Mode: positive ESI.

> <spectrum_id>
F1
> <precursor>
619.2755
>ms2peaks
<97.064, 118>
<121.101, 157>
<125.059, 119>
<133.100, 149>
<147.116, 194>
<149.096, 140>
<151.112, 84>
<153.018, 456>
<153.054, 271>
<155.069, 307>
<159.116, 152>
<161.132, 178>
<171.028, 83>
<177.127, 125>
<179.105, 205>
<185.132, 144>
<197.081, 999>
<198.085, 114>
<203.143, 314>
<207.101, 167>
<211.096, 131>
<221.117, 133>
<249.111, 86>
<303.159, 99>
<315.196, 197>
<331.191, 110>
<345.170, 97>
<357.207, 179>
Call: Small ions: 171.028 C7H7O5+, 161.132 C12H17+, 155.069 C8H11O3+, 153.054 C8H9O3+, 151.112 C10H15O+, 147.116 C11H15+, 133.100 C10H13+, 125.059 C7H9O2+, 121.101 C9H13+, 97.064 C6H9O+. RT 4.1 min.

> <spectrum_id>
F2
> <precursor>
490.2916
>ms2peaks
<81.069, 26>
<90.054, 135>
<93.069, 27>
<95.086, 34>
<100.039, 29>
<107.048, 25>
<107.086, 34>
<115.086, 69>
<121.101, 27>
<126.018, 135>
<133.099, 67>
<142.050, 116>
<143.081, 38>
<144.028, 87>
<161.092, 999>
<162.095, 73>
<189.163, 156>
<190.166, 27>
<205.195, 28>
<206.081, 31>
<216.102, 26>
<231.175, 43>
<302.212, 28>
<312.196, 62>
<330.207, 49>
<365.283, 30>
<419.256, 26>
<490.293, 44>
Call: Small ions: 161.092 C6H13N2O3+, 144.028 C5H6NO4+, 142.050 C6H8NO3+, 126.018 C5H4NO3+, 115.086 C5H11N2O+, 90.054 C3H8NO2+. RT 4.1 min.

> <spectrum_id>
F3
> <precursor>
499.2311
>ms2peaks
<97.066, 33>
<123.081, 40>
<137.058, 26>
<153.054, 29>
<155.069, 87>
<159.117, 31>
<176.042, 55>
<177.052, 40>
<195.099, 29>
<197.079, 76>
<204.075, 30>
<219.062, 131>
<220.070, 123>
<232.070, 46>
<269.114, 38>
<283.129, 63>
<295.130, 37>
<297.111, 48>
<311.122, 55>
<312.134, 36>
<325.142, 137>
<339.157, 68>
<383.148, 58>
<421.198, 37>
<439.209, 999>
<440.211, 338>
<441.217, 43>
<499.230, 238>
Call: Best ion formula, uncertain: C26H36NaO8+. This scan alone may not settle the call. RT 4.1 min.
Annotated peaks: 155.069 C8H11O3+; 177.052 C8H10NaO3+; 219.062 C10H12NaO4+; 220.070 C10H13NaO4+•; 283.129 C16H20NaO3+; 297.111 C18H17O4+; 325.142 C20H21O4+; 339.157 C21H23O4+; 439.209 C26H31O6+; 499.230 C26H36NaO8+ (precursor)

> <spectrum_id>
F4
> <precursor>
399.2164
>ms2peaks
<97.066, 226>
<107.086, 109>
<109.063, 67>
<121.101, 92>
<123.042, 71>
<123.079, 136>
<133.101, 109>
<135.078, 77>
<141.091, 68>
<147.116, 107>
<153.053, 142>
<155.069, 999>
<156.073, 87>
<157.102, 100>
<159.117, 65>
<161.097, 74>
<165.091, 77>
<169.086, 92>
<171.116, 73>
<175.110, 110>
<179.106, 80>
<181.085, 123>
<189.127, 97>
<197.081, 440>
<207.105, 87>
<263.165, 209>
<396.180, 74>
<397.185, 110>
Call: The ion is C24H31O5+. Class: Fatty Acyls. RT 4.1 min.
Candidates, with the chance of each: Penicyrone B, COc1c(C)c(C(C)(O)C=C(C)C(O)C(C)=CC2(C)OC(C)C3(C)OC23)oc(=O)c1C as [M+H-2H2O]+ (0.22); Verrucosidin, COc1c(C)c(C2(C)OC2C(C)=CC(C)=CC2(C)OC(C)C3(C)OC23)oc(=O)c1C as [M+H-H2O]+ (0.19); Verrucosidinol, COc1c(C)c(C(C)(O)C(O)C(C)=CC(C)=CC2(C)OC(C)C3(C)OC23)oc(=O)c1C as [M+H-2H2O]+ (0.16); other (0.43)
Annotated peaks: 107.086 C8H11+; 121.101 C9H13+; 133.101 C10H13+; 141.091 C8H13O2+; 147.116 C11H15+; 155.069 C8H11O3+; 159.117 C12H15+; 165.091 C10H13O2+; 169.086 C9H13O3+; 171.116 C13H15+; 175.110 C12H15O+; 179.106 C11H15O2+; 181.085 C10H13O3+; 189.127 C13H17O+

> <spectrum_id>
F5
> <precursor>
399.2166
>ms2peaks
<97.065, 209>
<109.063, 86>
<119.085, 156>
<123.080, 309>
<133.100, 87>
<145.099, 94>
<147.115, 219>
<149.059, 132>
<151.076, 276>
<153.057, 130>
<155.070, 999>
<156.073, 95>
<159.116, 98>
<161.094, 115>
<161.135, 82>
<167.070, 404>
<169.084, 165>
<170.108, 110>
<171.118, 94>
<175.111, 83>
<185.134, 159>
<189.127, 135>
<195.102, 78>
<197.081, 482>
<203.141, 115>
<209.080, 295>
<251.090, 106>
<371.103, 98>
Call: The ion is C24H31O5+. Class: Fatty Acyls. RT 4.2 min.
Candidates, with the chance of each: Penicyrone B, COc1c(C)c(C(C)(O)C=C(C)C(O)C(C)=CC2(C)OC(C)C3(C)OC23)oc(=O)c1C as [M+H-2H2O]+ (0.22); Verrucosidin, COc1c(C)c(C2(C)OC2C(C)=CC(C)=CC2(C)OC(C)C3(C)OC23)oc(=O)c1C as [M+H-H2O]+ (0.19); Verrucosidinol, COc1c(C)c(C(C)(O)C(O)C(C)=CC(C)=CC2(C)OC(C)C3(C)OC23)oc(=O)c1C as [M+H-2H2O]+ (0.16); other (0.43)
Annotated peaks: 97.065 C6H9O+; 119.085 C9H11+; 133.100 C10H13+; 149.059 C9H9O2+; 151.076 C9H11O2+; 155.070 C8H11O3+; 159.116 C12H15+; 167.070 C9H11O3+; 170.108 C13H14+•; 175.111 C12H15O+; 189.127 C13H17O+; 195.102 C11H15O3+; 209.080 C11H13O4+; 251.090 C13H15O5+

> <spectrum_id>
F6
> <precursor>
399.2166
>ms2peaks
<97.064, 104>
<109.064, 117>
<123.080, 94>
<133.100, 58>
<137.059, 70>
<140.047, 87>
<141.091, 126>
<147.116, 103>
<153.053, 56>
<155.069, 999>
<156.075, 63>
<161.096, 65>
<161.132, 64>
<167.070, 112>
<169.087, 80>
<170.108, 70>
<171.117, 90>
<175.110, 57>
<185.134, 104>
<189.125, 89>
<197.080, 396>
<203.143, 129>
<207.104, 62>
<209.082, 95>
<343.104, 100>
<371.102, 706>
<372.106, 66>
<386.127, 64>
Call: The ion is C24H31O5+. Class: Fatty Acyls. RT 4.2 min.
Candidates, with the chance of each: Penicyrone B, COc1c(C)c(C(C)(O)C=C(C)C(O)C(C)=CC2(C)OC(C)C3(C)OC23)oc(=O)c1C as [M+H-2H2O]+ (0.22); Verrucosidin, COc1c(C)c(C2(C)OC2C(C)=CC(C)=CC2(C)OC(C)C3(C)OC23)oc(=O)c1C as [M+H-H2O]+ (0.19); Verrucosidinol, COc1c(C)c(C(C)(O)C(O)C(C)=CC(C)=CC2(C)OC(C)C3(C)OC23)oc(=O)c1C as [M+H-2H2O]+ (0.16); other (0.43)
Annotated peaks: 97.064 C6H9O+; 109.064 C7H9O+; 133.100 C10H13+; 137.059 C8H9O2+; 141.091 C8H13O2+; 147.116 C11H15+; 155.069 C8H11O3+; 161.096 C11H13O+; 161.132 C12H17+; 167.070 C9H11O3+; 171.117 C13H15+; 203.143 C14H19O+

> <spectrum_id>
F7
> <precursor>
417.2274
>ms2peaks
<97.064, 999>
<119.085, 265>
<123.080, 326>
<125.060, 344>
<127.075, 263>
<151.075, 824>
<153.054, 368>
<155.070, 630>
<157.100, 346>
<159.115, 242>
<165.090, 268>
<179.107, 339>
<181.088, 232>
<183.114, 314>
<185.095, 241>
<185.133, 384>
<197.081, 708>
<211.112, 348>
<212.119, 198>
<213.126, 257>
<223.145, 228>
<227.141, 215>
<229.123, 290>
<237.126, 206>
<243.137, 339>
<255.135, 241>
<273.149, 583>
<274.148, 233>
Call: Best ion formula, uncertain: C24H33O6+. RT 4.3 min.
Annotated peaks: 97.064 C6H9O+; 119.085 C9H11+; 125.060 C7H9O2+; 127.075 C7H11O2+; 151.075 C9H11O2+; 153.054 C8H9O3+; 155.070 C8H11O3+; 157.100 C12H13+; 165.090 C10H13O2+; 179.107 C11H15O2+; 185.095 C13H13O+; 185.133 C14H17+; 211.112 C15H15O+; 212.119 C15H16O+•; 237.126 C17H17O+; 243.137 C16H19O2+

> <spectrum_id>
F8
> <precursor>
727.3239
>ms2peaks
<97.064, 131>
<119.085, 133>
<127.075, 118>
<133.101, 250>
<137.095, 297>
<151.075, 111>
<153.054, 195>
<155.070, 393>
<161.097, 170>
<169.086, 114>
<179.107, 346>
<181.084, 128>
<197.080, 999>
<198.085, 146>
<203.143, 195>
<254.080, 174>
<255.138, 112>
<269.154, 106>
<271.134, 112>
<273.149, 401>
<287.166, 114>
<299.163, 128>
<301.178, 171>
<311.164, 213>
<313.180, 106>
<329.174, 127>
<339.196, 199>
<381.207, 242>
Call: Small ions: 169.086 C9H13O3+, 155.070 C8H11O3+, 153.054 C8H9O3+, 151.075 C9H11O2+, 137.095 C9H13O+, 133.101 C10H13+, 119.085 C9H11+. RT 4.3 min.

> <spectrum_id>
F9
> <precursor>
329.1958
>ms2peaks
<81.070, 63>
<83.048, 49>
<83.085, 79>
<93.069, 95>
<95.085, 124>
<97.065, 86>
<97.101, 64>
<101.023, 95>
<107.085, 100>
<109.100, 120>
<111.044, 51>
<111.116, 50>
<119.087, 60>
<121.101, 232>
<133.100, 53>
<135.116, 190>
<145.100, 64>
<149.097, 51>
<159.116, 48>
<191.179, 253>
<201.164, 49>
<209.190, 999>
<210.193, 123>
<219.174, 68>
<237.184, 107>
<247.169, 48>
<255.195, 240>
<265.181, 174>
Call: [M+H]+ of C17H28O6: CCCCCCCCCCC(C(=O)O)C1(C(=O)O)CCC(=O)O1, or an isomer much like it. RT 4.3 min.
Candidates for C17H28O6 [M+H]+, with the chance of each: CCCCCCCCCCC(C(=O)O)C1(C(=O)O)CCC(=O)O1 (0.93); other (0.07)
Annotated peaks: 81.070 C6H9+; 83.048 C5H7O+; 83.085 C6H11+; 93.069 C7H9+; 95.085 C7H11+; 97.065 C6H9O+; 97.101 C7H13+; 101.023 C4H5O3+; 107.085 C8H11+; 109.100 C8H13+; 111.044 C6H7O2+; 111.116 C8H15+; 121.101 C9H13+; 133.100 C10H13+; 135.116 C10H15+; 145.100 C11H13+; 159.116 C12H15+; 191.179 C14H23+; 219.174 C15H23O+; 237.184 C15H25O2+; 247.169 C16H23O2+; 255.195 C15H27O3+

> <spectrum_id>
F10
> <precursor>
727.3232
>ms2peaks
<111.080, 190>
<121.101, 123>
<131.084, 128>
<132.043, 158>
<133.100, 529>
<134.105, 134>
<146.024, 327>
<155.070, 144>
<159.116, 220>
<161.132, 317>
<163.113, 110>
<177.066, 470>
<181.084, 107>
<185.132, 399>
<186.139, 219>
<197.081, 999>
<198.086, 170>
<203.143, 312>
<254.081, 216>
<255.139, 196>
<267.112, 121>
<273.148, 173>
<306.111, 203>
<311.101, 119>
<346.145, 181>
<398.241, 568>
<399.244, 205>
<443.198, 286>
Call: Small ions: 161.132 C12H17+, 159.116 C12H15+, 133.100 C10H13+, 121.101 C9H13+, 111.080 C7H11O+. RT 4.4 min.

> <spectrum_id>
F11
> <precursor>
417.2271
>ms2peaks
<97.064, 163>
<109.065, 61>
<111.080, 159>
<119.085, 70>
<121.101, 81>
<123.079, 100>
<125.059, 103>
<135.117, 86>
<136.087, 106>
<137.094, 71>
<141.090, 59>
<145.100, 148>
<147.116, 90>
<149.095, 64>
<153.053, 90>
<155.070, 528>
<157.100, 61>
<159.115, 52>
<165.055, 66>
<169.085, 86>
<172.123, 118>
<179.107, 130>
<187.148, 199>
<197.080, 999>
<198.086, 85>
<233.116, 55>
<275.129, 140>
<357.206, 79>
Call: The ion is C24H33O6+. RT 4.5 min.
Candidates, with the chance of each: Penicyrone B, COc1c(C)c(C(C)(O)C=C(C)C(O)C(C)=CC2(C)OC(C)C3(C)OC23)oc(=O)c1C as [M+H-H2O]+ (0.24); Verrucosidin, COc1c(C)c(C2(C)OC2C(C)=CC(C)=CC2(C)OC(C)C3(C)OC23)oc(=O)c1C as [M+H]+ (0.20); Verrucosidinol, COc1c(C)c(C(C)(O)C(O)C(C)=CC(C)=CC2(C)OC(C)C3(C)OC23)oc(=O)c1C as [M+H-H2O]+ (0.19); other (0.37)
Annotated peaks: 97.064 C6H9O+; 109.065 C7H9O+; 111.080 C7H11O+; 119.085 C9H11+; 121.101 C9H13+; 125.059 C7H9O2+; 135.117 C10H15+; 136.087 C9H12O+•; 141.090 C8H13O2+; 145.100 C11H13+; 147.116 C11H15+; 149.095 C10H13O+; 153.053 C8H9O3+; 155.070 C8H11O3+; 157.100 C12H13+; 159.115 C12H15+; 165.055 C9H9O3+; 169.085 C9H13O3+; 179.107 C11H15O2+; 187.148 C14H19+; 233.116 C14H17O3+; 357.206 C22H29O4+

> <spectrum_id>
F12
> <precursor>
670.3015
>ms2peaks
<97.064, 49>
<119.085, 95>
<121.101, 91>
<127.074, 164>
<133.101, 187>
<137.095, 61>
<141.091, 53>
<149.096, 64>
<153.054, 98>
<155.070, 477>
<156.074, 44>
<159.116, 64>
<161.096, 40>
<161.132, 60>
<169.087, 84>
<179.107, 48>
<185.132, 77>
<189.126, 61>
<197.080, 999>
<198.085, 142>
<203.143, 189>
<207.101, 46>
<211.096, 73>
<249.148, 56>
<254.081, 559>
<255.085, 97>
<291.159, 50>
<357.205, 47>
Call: Small ions: 155.070 C8H11O3+, 153.054 C8H9O3+, 149.096 C10H13O+, 141.091 C8H13O2+, 137.095 C9H13O+, 133.101 C10H13+, 127.074 C7H11O2+, 121.101 C9H13+, 119.085 C9H11+. RT 4.6 min.

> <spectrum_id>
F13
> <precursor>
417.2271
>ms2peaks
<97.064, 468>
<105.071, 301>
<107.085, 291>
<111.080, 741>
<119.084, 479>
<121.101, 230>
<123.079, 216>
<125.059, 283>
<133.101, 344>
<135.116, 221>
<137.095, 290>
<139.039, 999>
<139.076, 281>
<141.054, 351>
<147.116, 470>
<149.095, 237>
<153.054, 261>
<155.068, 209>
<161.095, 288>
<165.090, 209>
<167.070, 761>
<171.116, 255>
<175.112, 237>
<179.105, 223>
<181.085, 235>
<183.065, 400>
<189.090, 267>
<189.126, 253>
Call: C24H33O6+; most likely C24H32O6 as [M+H]+. No structure assigned. RT 4.6 min.
Candidates, with the chance of each: Verrucosidin, COc1c(C)c(C2(C)OC2C(C)=CC(C)=CC2(C)OC(C)C3(C)OC23)oc(=O)c1C as [M+H]+ (0.31); Verrucosidinol, COc1c(C)c(C(C)(O)C(O)C(C)=CC(C)=CC2(C)OC(C)C3(C)OC23)oc(=O)c1C as [M+H-H2O]+ (0.09); Penicyrone B, COc1c(C)c(C(C)(O)C=C(C)C(O)C(C)=CC2(C)OC(C)C3(C)OC23)oc(=O)c1C as [M+H-H2O]+ (0.09); Methyl norpenicyrone, COc1cc(=O)oc(C(C)(O)C=C(C)C(OC)C(C)=CC2(C)OC(C)C3(C)OC23)c1C as [M+H-H2O]+ (0.08); other (0.43)
Annotated peaks: 97.064 C6H9O+; 107.085 C8H11+; 111.080 C7H11O+; 121.101 C9H13+; 125.059 C7H9O2+; 133.101 C10H13+; 135.116 C10H15+; 137.095 C9H13O+; 139.039 C7H7O3+; 141.054 C7H9O3+; 147.116 C11H15+; 149.095 C10H13O+; 153.054 C8H9O3+; 161.095 C11H13O+; 165.090 C10H13O2+; 167.070 C9H11O3+; 171.116 C13H15+; 175.112 C12H15O+; 179.105 C11H15O2+; 181.085 C10H13O3+; 183.065 C9H11O4+; 189.090 C12H13O2+; 189.126 C13H17O+

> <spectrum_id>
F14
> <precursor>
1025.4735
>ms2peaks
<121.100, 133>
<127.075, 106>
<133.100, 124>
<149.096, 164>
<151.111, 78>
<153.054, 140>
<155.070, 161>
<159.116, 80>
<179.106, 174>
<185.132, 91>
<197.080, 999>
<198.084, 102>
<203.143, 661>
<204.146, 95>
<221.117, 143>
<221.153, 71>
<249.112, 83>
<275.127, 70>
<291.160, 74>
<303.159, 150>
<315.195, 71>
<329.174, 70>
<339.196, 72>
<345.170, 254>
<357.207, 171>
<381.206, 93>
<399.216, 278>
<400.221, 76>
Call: Small ions: 159.116 C12H15+, 155.070 C8H11O3+, 153.054 C8H9O3+, 151.111 C10H15O+, 149.096 C10H13O+, 127.075 C7H11O2+, 121.100 C9H13+. RT 4.7 min.

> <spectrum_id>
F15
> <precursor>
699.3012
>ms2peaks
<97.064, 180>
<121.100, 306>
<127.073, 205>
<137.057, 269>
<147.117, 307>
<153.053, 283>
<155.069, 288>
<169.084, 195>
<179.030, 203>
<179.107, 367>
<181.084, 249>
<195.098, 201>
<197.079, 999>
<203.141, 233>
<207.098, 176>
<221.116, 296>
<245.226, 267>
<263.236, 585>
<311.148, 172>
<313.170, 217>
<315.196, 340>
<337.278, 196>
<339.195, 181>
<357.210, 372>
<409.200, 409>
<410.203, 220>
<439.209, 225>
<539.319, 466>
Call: Small ions: 121.100 C9H13+. RT 4.8 min.

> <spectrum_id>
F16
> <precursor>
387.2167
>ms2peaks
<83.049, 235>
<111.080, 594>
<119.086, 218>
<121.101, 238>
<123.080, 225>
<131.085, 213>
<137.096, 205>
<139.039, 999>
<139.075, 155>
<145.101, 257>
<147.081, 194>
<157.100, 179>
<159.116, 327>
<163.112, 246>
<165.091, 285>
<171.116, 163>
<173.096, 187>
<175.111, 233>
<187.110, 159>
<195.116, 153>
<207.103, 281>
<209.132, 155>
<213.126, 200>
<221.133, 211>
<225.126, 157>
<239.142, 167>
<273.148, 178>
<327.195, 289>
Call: [M+H]+ of C23H30O5; best candidate, uncertain: Nordeoxyverrucosidin, COc1cc(=O)oc(C(C)=CC(C)=CC(C)=CC2(C)OC(C)C3(C)OC23)c1C. RT 4.8 min.
Candidates for C23H30O5 [M+H]+, with the chance of each: Nordeoxyverrucosidin, COc1cc(=O)oc(C(C)=CC(C)=CC(C)=CC2(C)OC(C)C3(C)OC23)c1C (0.55); COc1cc(C(C)=CC(C)=CC(C)=CC2(C)OC(C)C3(C)OC23)oc(=O)c1C (in silico) (0.03); other (0.42)
Annotated peaks: 83.049 C5H7O+; 111.080 C7H11O+; 119.086 C9H11+; 121.101 C9H13+; 131.085 C10H11+; 137.096 C9H13O+; 139.039 C7H7O3+; 139.075 C8H11O2+; 145.101 C11H13+; 159.116 C12H15+; 163.112 C11H15O+; 165.091 C10H13O2+; 171.116 C13H15+; 173.096 C12H13O+; 175.111 C12H15O+; 187.110 C13H15O+; 195.116 C15H15+; 209.132 C16H17+; 213.126 C15H17O+; 221.133 C17H17+; 225.126 C16H17O+; 239.142 C17H19O+; 273.148 C17H21O3+; 327.195 C21H27O3+

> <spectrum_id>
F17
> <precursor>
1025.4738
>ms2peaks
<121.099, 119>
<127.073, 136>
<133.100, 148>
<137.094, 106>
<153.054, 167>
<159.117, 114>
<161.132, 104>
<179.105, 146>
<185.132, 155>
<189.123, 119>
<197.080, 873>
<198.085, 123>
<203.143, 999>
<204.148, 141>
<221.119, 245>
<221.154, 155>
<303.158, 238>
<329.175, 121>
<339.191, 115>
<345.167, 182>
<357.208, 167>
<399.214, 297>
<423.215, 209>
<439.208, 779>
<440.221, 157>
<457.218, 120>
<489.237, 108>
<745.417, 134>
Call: Small ions: 161.132 C12H17+, 153.054 C8H9O3+, 133.100 C10H13+. RT 4.8 min.

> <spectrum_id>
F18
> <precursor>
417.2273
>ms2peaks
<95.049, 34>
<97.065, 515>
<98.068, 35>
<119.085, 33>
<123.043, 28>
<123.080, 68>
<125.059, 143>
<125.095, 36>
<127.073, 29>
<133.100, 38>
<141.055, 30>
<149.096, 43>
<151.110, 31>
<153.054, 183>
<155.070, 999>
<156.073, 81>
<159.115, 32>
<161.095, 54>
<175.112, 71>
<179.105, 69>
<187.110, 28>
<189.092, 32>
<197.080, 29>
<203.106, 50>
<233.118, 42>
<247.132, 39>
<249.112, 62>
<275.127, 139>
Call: C24H33O6+; most likely C24H32O6 as [M+H]+. No structure assigned. RT 4.8 min.
Candidates, with the chance of each: Verrucosidin, COc1c(C)c(C2(C)OC2C(C)=CC(C)=CC2(C)OC(C)C3(C)OC23)oc(=O)c1C as [M+H]+ (0.39); Penicyrone B, COc1c(C)c(C(C)(O)C=C(C)C(O)C(C)=CC2(C)OC(C)C3(C)OC23)oc(=O)c1C as [M+H-H2O]+ (0.03); other (0.58)
Annotated peaks: 97.065 C6H9O+; 125.059 C7H9O2+; 149.096 C10H13O+; 153.054 C8H9O3+; 155.070 C8H11O3+; 161.095 C11H13O+; 175.112 C12H15O+; 179.105 C11H15O2+; 203.106 C13H15O2+; 275.127 C16H19O4+

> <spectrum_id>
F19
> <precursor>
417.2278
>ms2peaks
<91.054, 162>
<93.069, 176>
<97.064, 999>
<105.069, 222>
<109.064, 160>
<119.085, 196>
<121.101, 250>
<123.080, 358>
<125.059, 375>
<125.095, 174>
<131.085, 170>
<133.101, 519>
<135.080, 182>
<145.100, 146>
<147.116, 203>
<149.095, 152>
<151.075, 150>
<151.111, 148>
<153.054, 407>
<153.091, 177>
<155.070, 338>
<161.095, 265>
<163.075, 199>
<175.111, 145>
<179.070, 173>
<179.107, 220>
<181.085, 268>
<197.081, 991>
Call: C24H33O6+; most likely C24H32O6 as [M+H]+. No structure assigned. RT 4.9 min.
Candidates, with the chance of each: Verrucosidin, COc1c(C)c(C2(C)OC2C(C)=CC(C)=CC2(C)OC(C)C3(C)OC23)oc(=O)c1C as [M+H]+ (0.15); Penicyrone B, COc1c(C)c(C(C)(O)C=C(C)C(O)C(C)=CC2(C)OC(C)C3(C)OC23)oc(=O)c1C as [M+H-H2O]+ (0.12); COc1c(C)c(C(C)=CC2(C)OC2C(C)=CC2(C)OC(C)C3(C)OC23)oc(=O)c1C as [M+H]+ (in silico) (0.04); Verrucosidinol, COc1c(C)c(C(C)(O)C(O)C(C)=CC(C)=CC2(C)OC(C)C3(C)OC23)oc(=O)c1C as [M+H-H2O]+ (0.03); other (0.66)
Annotated peaks: 91.054 C7H7+; 93.069 C7H9+; 97.064 C6H9O+; 105.069 C8H9+; 109.064 C7H9O+; 119.085 C9H11+; 121.101 C9H13+; 125.059 C7H9O2+; 125.095 C8H13O+; 131.085 C10H11+; 133.101 C10H13+; 135.080 C9H11O+; 145.100 C11H13+; 147.116 C11H15+; 149.095 C10H13O+; 151.075 C9H11O2+; 151.111 C10H15O+; 153.054 C8H9O3+; 153.091 C9H13O2+; 155.070 C8H11O3+; 161.095 C11H13O+; 163.075 C10H11O2+; 175.111 C12H15O+; 179.070 C10H11O3+; 181.085 C10H13O3+

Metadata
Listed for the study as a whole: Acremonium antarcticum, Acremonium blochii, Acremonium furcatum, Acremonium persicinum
Instrument: impact HD
Preparation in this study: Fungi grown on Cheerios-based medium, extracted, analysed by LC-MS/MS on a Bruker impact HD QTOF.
Medium: Cheerios-based medium
Method: LC-MS/MS, Bruker impact HD
Dataset: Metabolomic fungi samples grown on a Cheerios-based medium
